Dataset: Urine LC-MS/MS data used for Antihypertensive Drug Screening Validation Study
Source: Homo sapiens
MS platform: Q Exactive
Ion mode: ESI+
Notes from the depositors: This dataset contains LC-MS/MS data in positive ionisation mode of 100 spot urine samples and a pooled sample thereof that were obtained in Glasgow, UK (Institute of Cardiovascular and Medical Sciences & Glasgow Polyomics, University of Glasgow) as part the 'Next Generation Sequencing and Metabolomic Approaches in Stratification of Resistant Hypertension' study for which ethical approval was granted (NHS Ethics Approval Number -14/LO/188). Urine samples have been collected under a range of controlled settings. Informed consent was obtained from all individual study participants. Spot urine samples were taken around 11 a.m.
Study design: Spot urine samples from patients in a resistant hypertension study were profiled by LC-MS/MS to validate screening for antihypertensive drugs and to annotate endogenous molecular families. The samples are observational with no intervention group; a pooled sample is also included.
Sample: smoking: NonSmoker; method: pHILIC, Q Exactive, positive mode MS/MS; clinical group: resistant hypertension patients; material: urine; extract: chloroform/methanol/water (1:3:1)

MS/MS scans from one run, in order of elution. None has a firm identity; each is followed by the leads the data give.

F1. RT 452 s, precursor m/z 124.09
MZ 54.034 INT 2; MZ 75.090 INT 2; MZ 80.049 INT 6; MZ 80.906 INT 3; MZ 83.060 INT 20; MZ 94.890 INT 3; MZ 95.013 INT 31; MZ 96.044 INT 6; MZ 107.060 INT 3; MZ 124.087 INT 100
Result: Unknown.

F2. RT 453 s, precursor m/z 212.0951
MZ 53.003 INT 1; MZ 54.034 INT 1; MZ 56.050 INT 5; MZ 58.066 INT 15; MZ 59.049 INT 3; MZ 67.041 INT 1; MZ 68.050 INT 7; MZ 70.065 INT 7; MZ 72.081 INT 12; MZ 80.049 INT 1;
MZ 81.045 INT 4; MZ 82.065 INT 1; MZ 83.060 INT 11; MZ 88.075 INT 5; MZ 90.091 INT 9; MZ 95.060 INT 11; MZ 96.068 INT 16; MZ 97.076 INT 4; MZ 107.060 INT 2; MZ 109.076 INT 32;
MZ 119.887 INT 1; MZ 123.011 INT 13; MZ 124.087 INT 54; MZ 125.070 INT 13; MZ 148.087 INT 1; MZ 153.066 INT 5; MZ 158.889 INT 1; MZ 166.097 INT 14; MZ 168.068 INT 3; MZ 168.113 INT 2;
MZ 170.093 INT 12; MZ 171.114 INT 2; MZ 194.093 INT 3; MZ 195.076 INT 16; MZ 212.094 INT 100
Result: Small ions: 124.087 C6H10N3+, 109.076 C6H9N2+, 97.076 C5H9N2+, 95.060 C5H7N2+, 90.091 C4H12NO+, 88.075 C4H10NO+, 83.060 C4H7N2+, 81.045 C4H5N2+, 72.081 C4H10N+, 70.065 C4H8N+, 68.050 C4H6N+, 59.049 C3H7O+, 58.066 C3H8N+, 56.050 C3H6N+.

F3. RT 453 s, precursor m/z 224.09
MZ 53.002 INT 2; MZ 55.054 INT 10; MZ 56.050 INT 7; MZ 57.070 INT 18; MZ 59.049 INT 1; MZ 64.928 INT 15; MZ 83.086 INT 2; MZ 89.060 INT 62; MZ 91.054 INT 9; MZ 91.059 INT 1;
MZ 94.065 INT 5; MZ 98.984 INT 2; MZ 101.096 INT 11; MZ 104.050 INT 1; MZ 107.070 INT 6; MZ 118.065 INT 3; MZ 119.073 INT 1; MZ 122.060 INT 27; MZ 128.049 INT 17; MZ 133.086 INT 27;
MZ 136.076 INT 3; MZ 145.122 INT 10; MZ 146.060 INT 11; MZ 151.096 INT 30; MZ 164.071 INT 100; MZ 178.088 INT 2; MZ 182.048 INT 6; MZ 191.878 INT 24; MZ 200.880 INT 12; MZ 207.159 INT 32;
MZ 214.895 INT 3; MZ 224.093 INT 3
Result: Small ions: 145.122 C8H17O2+, 133.086 C6H13O3+, 122.060 C7H8NO+, 107.070 C4H11O3+, 101.096 C6H13O+, 94.065 C6H8N+, 91.054 C7H7+, 89.060 C4H9O2+, 57.070 C4H9+, 56.050 C3H6N+, 55.054 C4H7+.

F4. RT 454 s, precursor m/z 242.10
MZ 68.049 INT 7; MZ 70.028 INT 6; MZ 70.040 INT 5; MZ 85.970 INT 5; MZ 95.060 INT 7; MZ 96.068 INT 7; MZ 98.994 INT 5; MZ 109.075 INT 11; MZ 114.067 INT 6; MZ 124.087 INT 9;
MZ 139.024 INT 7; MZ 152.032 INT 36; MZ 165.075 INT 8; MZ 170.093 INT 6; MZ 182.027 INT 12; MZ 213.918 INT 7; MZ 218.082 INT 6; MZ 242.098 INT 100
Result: Small ions: 170.093 C7H12N3O2+, 124.087 C6H10N3+, 95.060 C5H7N2+, 70.040 C2H4N3+, 68.049 C4H6N+.

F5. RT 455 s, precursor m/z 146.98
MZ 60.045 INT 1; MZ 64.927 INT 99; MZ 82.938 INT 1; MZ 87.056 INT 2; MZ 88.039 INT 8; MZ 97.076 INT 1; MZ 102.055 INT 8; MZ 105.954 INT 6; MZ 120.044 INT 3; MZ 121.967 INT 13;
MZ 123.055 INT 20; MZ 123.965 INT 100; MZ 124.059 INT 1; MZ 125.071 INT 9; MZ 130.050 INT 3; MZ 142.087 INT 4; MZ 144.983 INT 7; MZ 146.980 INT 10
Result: Likely inorganic or metal-containing ion.

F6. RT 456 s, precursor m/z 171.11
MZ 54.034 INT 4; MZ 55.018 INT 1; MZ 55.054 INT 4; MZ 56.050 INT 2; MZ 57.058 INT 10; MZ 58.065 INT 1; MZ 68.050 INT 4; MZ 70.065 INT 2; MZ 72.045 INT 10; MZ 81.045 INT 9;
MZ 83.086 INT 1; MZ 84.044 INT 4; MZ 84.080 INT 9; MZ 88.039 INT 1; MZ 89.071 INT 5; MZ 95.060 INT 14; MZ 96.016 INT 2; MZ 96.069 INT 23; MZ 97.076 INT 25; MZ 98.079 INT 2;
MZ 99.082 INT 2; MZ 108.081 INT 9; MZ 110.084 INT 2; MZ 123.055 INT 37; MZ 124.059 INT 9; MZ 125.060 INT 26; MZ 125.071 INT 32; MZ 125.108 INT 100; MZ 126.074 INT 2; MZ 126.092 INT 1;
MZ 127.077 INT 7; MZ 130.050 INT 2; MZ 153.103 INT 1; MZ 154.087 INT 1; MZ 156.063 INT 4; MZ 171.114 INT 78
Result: Small ions: 125.071 C6H9N2O+, 97.076 C5H9N2+, 95.060 C5H7N2+, 89.071 C3H9N2O+.

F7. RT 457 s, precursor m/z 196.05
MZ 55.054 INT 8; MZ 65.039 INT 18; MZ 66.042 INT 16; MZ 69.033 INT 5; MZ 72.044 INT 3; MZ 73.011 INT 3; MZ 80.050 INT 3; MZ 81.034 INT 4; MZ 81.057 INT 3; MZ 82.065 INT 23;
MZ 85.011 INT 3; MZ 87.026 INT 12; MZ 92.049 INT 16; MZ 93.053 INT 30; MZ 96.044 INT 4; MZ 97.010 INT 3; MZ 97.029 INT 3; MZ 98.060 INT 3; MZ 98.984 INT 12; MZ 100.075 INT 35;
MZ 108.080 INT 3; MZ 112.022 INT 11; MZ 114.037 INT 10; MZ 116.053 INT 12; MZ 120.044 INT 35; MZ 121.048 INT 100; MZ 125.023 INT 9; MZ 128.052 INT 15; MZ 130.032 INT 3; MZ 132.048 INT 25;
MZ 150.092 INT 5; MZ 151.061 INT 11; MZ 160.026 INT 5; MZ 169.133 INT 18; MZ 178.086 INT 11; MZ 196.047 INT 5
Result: Small ions: 120.044 C7H6NO+, 92.049 C6H6N+, 65.039 C5H5+.

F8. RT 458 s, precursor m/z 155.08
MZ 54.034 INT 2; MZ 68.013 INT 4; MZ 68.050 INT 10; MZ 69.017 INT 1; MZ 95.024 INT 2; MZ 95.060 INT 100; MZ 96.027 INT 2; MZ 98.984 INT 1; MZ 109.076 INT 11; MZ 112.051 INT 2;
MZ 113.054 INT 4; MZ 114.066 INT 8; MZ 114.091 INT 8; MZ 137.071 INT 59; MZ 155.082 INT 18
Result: Small ions: 137.071 C7H9N2O+, 114.066 C4H8N3O+, 109.076 C6H9N2+, 95.060 C5H7N2+, 68.050 C4H6N+.

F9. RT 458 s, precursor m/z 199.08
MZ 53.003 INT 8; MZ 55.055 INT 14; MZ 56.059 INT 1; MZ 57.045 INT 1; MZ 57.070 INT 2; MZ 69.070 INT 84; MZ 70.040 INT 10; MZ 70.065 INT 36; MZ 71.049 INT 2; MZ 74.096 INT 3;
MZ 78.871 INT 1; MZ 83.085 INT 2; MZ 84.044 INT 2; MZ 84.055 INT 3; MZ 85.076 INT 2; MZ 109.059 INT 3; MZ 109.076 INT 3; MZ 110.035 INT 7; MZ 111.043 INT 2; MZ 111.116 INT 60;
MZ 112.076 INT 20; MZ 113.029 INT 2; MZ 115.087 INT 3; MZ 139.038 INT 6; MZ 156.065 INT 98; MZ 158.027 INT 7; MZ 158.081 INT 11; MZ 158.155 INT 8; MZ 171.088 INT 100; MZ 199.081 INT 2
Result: Small ions: 111.116 C8H15+, 70.040 C2H4N3+, 69.070 C5H9+, 55.055 C4H7+.

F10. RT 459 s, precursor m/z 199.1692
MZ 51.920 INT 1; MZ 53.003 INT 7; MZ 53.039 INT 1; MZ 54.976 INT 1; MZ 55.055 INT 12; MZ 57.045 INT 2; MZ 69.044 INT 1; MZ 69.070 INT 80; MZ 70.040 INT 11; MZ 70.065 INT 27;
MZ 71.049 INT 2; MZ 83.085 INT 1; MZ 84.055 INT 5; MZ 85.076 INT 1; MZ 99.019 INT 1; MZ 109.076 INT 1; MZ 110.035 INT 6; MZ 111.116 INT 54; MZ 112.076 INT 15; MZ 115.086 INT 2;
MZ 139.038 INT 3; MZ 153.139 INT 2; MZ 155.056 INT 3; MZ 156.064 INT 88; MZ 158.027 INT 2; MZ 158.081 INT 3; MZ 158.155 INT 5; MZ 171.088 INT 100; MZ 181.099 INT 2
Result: Small ions: 69.070 C5H9+, 55.055 C4H7+.

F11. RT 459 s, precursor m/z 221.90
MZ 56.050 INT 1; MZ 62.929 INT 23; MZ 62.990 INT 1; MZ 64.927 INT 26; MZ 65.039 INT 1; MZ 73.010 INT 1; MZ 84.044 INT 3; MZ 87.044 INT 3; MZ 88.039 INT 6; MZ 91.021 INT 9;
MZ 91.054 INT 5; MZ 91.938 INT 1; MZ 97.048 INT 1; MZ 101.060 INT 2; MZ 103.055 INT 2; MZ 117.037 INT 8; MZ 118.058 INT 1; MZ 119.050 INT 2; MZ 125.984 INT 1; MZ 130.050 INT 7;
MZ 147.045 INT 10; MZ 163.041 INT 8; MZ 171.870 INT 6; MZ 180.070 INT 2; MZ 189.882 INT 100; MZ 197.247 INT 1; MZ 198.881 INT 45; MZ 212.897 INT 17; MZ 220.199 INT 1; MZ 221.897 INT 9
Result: Likely inorganic or metal-containing ion.

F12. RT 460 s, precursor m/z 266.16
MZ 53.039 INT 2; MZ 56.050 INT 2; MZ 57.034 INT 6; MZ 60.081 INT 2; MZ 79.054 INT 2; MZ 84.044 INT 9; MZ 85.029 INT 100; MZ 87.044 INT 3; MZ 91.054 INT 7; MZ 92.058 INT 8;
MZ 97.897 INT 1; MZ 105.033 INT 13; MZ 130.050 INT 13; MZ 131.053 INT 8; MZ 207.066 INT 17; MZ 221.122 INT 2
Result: Small ions: 57.034 C3H5O+.

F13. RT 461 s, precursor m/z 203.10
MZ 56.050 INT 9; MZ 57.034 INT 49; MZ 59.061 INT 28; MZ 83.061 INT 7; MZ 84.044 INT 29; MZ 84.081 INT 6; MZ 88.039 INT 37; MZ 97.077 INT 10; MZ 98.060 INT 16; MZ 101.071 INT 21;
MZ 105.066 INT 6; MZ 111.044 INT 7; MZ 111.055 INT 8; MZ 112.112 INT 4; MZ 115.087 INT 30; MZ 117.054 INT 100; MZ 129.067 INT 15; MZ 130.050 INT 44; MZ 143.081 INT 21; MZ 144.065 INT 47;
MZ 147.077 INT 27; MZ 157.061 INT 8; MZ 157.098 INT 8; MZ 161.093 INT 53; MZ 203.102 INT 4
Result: Small ions: 161.093 C6H13N2O3+, 157.061 C6H9N2O3+, 147.077 C5H11N2O3+, 105.066 C3H9N2O2+, 59.061 C2H7N2+.

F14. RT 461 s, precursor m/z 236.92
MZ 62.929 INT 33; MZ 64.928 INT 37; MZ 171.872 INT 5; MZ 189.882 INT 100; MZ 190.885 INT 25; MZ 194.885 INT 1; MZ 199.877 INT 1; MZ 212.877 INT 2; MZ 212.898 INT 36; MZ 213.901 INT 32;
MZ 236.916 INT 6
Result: Likely inorganic or metal-containing ion.

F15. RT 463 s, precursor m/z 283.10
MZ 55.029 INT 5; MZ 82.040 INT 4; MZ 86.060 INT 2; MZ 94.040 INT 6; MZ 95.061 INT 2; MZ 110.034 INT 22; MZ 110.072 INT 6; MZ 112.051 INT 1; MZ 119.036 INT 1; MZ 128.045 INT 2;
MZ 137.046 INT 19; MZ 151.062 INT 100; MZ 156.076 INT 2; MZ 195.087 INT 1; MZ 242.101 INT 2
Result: Small ions: 110.072 C5H8N3+, 110.034 C4H4N3O+, 94.040 C4H4N3+, 55.029 C2H3N2+.

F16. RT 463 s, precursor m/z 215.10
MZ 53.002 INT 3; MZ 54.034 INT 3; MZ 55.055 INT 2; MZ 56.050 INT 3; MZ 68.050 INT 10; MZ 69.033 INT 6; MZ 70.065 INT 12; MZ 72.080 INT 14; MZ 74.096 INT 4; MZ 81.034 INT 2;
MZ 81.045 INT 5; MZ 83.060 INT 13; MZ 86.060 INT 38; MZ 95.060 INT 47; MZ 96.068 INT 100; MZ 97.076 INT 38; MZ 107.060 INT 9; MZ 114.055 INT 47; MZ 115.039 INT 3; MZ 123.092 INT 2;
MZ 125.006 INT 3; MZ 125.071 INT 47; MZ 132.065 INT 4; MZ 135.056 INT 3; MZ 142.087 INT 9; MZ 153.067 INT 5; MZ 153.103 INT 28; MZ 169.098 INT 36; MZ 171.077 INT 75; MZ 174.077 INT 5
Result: Small ions: 86.060 C4H8NO+, 72.080 C4H10N+, 70.065 C4H8N+.
